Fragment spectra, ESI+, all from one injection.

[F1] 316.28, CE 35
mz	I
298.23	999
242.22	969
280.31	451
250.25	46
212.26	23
The ion is C18H38NO3+. A better scan would help confirm this. The spectrum may be mixed. Retention time: 2032 s.

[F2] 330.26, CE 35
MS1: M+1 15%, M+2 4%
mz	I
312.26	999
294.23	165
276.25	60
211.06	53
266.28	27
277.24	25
Tentative composition C18H36NO4+. A better scan would help confirm this. Retention time: 2035 s.

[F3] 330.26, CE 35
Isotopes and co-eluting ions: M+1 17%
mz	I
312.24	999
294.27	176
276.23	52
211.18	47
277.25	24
Tentative composition C18H36NO4+. A better scan would help confirm this. Retention time: 2033 s.

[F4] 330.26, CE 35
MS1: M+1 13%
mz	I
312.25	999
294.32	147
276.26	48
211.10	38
Tentative composition C18H36NO4+. Retention time: 2030 s.

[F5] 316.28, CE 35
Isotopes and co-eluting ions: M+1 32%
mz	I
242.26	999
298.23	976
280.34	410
The ion is C18H38NO3+. A better scan would help confirm this. Retention time: 2033 s.

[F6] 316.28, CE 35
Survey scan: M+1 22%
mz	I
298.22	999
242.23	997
The ion is C18H38NO3+. A better scan would help confirm this. Retention time: 2034 s.

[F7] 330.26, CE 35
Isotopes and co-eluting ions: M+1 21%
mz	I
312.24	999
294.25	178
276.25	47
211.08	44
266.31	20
Tentative composition C18H36NO4+. A better scan would help confirm this. Retention time: 2031 s.

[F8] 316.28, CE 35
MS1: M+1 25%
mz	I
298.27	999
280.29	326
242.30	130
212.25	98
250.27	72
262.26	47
Tentative composition C18H38NO3+. Retention time: 2027 s.
Candidates for C18H37NO3 [M+H]+, with the chance of each: Prosopine, CC(O)CCCCCCCCCCC1CCC(O)C(CO)N1, p=16%; none of these, p=84%

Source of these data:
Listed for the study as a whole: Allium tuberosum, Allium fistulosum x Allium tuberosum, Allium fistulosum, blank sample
Instrument: LTQ-FT (Thermo Fisher Scientific)
Sample metadata: cultivar: Nakamidori; tissue: leaf; organism: Allium fistulosum x Allium tuberosum
Title: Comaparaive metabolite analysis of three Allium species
